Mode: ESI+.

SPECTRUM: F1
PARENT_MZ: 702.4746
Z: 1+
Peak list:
{60.0449, 4}
{67.0546, 2}
{81.0701, 5} C6H9+
{83.0857, 3}
{95.0856, 7} C7H11+
{97.1012, 4}
{109.1011, 4}
{123.1167, 2}
{198.1846, 3}
{210.1844, 17} C13H24NO+
{228.1949, 16} C13H26NO2+
{235.2412, 2}
{253.2514, 3}
{298.2729, 3}
{490.4240, 13} C31H56NO3+
{508.4342, 100} C31H58NO4+
{561.4854, 4} C36H65O4+
Result: Ion formula probably C37H68NO11+. Confidence 0.61. RT 1290 s.

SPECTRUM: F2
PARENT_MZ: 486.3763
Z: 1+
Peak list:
{58.8938, 5}
{67.0546, 5} C5H7+
{81.0702, 10} C6H9+
{83.0861, 5} C6H11+
{95.0857, 58} C7H11+
{109.8917, 6}
{115.8473, 6}
{141.0907, 12} C8H13O2+
{159.1004, 20} C8H15O3+
{202.1290, 5}
{215.1272, 83} C11H19O4+
{244.0597, 5}
{311.2565, 100} C19H35O3+
{439.8426, 11}
{451.3383, 39}
Result: Ion C27H52NO6+, likely [M+NH4]+ of C27H48O6; structure open. Likely class: Glycerolipids. Confidence 0.96. RT 1293 s.

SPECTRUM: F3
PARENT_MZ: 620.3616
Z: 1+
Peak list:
{57.0703, 4} C4H9+
{60.0448, 4} C2H6NO+
{81.0700, 4} C6H9+
{83.0856, 3}
{89.0599, 7} C4H9O2+
{95.0856, 6} C7H11+
{109.1011, 6} C8H13+
{124.0061, 7}
{133.0856, 4} C6H13O3+
{171.1373, 6} C10H19O2+
{184.0727, 9}
{198.1483, 4} C11H20NO2+
{198.1841, 3}
{210.1846, 17} C13H24NO+
{216.1583, 8} C11H22NO3+
{228.1950, 13} C13H26NO2+
{233.1890, 3}
{277.2143, 3}
{334.2395, 27}
{352.2500, 12}
{408.3093, 19} C24H42NO4+
{426.3196, 100} C24H44NO5+
{479.3712, 7} C29H51O5+
Result: Ion formula probably C30H54NO12+. Confidence 0.77. RT 1294 s.

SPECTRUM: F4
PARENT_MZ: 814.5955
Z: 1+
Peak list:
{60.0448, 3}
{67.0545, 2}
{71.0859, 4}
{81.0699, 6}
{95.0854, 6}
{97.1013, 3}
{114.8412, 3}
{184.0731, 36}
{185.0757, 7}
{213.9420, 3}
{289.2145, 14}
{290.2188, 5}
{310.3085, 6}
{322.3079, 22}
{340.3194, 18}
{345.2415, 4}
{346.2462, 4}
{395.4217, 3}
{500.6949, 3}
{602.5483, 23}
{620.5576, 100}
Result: Small ions: 95.0854 C7H11+, 81.0699 C6H9+. Formula: undetermined. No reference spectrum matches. RT 1295 s.

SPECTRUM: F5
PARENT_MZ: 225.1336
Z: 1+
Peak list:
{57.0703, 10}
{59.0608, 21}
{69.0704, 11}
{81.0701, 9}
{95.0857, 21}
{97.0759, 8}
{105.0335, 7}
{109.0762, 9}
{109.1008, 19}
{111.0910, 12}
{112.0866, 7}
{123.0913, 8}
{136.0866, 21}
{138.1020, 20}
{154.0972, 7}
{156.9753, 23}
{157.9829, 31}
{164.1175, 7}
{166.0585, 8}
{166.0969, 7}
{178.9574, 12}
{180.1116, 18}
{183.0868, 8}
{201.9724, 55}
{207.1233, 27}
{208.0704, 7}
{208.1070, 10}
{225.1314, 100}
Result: Mass differences fit NH3 to 208.1070, H2O to 207.1233, C3H6 to 183.0868. Small ions: 166.0969 C8H12N3O+, 164.1175 C9H14N3+, 154.0972 C7H12N3O+, 138.1020 C7H12N3+, 136.0866 C7H10N3+, 123.0913 C7H11N2+, 112.0866 C5H10N3+, 111.0910 C6H11N2+, 109.0762 C6H9N2+, 97.0759 C5H9N2+, 59.0608 C2H7N2+, 57.0703 C4H9+. Formula: undetermined. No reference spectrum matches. RT 1298 s.

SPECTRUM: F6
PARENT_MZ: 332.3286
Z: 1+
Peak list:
{54.9710, 1}
{58.0657, 4} C3H8N+
{91.0544, 12} C7H7+
{98.9842, 26}
{139.0974, 1}
{176.9885, 1}
{240.2676, 15} C16H34N+
{332.3300, 100} C23H42N+ (precursor)
Result: [M]+ of C23H42N: Benzyl-dimethyl-tetradecylammonium, CCCCCCCCCCCCCC[N+](C)(C)Cc1ccccc1, or an isomer much like it. Likely class: Benzene and substituted derivatives. Confidence 0.96. RT 1306 s.
Candidates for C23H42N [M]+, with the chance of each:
  96% Benzyl-dimethyl-tetradecylammonium, CCCCCCCCCCCCCC[N+](C)(C)Cc1ccccc1
  4% something else

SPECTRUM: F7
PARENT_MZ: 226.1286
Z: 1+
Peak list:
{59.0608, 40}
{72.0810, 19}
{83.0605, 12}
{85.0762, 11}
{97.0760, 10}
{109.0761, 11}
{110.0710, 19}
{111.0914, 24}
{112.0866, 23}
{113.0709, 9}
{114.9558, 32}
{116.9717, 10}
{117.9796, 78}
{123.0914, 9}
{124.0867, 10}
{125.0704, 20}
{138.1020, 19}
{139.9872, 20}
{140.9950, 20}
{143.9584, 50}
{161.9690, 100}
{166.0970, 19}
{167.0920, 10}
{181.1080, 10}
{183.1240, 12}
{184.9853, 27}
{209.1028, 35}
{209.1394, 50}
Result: Mass differences fit NH3 to 209.1028, HNCO to 183.1240. Small ions: 166.0970 C8H12N3O+, 138.1020 C7H12N3+, 125.0704 C6H9N2O+, 124.0867 C6H10N3+, 123.0914 C7H11N2+, 113.0709 C5H9N2O+, 112.0866 C5H10N3+, 111.0914 C6H11N2+, 110.0710 C5H8N3+, 109.0761 C6H9N2+, 97.0760 C5H9N2+, 85.0762 C4H9N2+, 83.0605 C4H7N2+, 72.0810 C4H10N+, 59.0608 C2H7N2+. Often a marker: 110.0710 (histidine immonium); isomers are possible. Formula: undetermined. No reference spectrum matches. RT 1309 s.

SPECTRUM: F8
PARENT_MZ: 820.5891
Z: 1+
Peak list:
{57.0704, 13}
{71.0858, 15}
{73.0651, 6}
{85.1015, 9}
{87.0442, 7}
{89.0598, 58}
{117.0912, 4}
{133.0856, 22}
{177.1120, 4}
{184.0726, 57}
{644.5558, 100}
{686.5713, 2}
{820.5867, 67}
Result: Small ions: 133.0856 C6H13O3+, 89.0598 C4H9O2+, 87.0442 C4H7O2+, 85.1015 C6H13+, 73.0651 C4H9O+, 71.0858 C5H11+. Often a marker: 133.0856 (polyethylene glycol unit), 89.0598 (polyethylene glycol unit); isomers are possible. Formula: undetermined. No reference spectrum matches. RT 1311 s.

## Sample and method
Species: Polaribacter dokdonensis
Mass spectrometer: Q Exactive Plus
Preparation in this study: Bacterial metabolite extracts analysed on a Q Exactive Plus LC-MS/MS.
Study design: Metabolite extracts of marine bacterial isolates from the Wadden Sea were submitted as reference data for microbeMASST. Each run is a different bacterial isolate, with no treatment comparison.
Material: bacterial metabolite extract
Setting: Wadden Sea isolate
Dataset: microbeMASST submission MPI Bremen
Repository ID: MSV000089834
